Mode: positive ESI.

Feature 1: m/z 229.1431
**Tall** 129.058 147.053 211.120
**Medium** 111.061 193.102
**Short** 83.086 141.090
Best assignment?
Ion formula C12H21O4+; adduct and structure open. This scan alone may not settle the call. Much of the strong signal is not assigned to this ion. Retention time: 390 s.

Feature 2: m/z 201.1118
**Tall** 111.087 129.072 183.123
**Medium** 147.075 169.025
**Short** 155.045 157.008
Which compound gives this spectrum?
Tentative composition C10H17O4+. This scan alone may not settle the call. Much of the strong signal is not assigned to this ion. Retention time: 393 s.

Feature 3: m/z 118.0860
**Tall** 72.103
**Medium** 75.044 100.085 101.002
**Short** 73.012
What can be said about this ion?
Tentative composition C5H12NO2+. Much of the strong signal is not assigned to this ion. Retention time: 391 s.

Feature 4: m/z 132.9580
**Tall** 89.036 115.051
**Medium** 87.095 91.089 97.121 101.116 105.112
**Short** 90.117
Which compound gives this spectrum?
Reads as inorganic or metal-containing ion. This scan alone may not settle the call. Estimated probability 0.67. Retention time: 395 s.

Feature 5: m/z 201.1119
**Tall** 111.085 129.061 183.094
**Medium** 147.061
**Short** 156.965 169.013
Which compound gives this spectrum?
Tentative composition C10H17O4+. This scan alone may not settle the call. Much of the strong signal is not assigned to this ion. Retention time: 395 s.

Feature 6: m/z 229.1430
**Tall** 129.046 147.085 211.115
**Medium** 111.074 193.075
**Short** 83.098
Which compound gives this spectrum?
Tentative composition C12H21O4+. This scan alone may not settle the call. Much of the strong signal is not assigned to this ion. Retention time: 391 s.

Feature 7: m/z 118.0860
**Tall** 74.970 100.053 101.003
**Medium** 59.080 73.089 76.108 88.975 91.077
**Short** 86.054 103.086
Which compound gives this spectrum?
Tentative composition C5H12NO2+. Much of the strong signal is not assigned to this ion. Retention time: 393 s.

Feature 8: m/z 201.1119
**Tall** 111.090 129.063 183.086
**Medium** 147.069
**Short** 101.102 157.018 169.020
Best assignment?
Tentative composition C10H17O4+. This scan alone may not settle the call. Much of the strong signal is not assigned to this ion. Retention time: 390 s.

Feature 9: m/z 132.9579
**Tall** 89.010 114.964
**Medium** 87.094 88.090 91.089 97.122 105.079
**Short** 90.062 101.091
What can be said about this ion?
Reads as inorganic or metal-containing ion. This scan alone may not settle the call. Estimated probability 0.72. Retention time: 390 s.

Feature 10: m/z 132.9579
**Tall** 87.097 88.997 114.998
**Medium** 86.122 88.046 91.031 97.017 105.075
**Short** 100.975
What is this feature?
Reads as inorganic or metal-containing ion. This scan alone may not settle the call. Estimated probability 0.66. Retention time: 392 s.

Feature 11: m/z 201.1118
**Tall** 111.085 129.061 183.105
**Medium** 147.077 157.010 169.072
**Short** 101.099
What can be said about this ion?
Tentative composition C10H17O4+. This scan alone may not settle the call. Much of the strong signal is not assigned to this ion. Retention time: 394 s.

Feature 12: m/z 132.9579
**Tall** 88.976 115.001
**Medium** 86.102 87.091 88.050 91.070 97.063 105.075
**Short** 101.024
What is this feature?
Reads as inorganic or metal-containing ion. This scan alone may not settle the call. Estimated probability 0.69. Retention time: 394 s.

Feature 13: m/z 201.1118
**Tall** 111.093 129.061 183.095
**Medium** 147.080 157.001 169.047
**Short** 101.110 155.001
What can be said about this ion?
Tentative composition C10H17O4+. This scan alone may not settle the call. Much of the strong signal is not assigned to this ion. Retention time: 391 s.

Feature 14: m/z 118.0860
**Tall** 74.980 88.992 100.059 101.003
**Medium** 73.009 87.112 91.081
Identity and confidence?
Tentative composition C5H12NO2+. This scan alone may not settle the call. Much of the strong signal is not assigned to this ion. Retention time: 394 s.

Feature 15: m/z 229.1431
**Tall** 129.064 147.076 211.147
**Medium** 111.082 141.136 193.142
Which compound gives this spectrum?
Tentative composition C12H21O4+. This scan alone may not settle the call. Much of the strong signal is not assigned to this ion. Retention time: 393 s.

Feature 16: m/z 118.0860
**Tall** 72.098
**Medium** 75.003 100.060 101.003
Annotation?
Tentative composition C5H12NO2+. Much of the strong signal is not assigned to this ion. Retention time: 392 s.

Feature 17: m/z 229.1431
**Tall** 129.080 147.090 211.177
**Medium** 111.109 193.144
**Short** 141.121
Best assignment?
Tentative composition C12H21O4+. This scan alone may not settle the call. Much of the strong signal is not assigned to this ion. Retention time: 392 s.

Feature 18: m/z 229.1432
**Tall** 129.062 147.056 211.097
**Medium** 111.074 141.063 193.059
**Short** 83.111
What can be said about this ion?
Tentative composition C12H21O4+. This scan alone may not settle the call. Much of the strong signal is not assigned to this ion. Retention time: 394 s.

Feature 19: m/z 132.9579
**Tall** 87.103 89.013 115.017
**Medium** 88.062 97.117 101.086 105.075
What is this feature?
Reads as inorganic or metal-containing ion. This scan alone may not settle the call. Estimated probability 0.71. Retention time: 392 s.

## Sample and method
Source: Homo sapiens
Instrument: LTQ Orbitrap Velos (Thermo Scientific)
Sample: material: maternal plasma
Study: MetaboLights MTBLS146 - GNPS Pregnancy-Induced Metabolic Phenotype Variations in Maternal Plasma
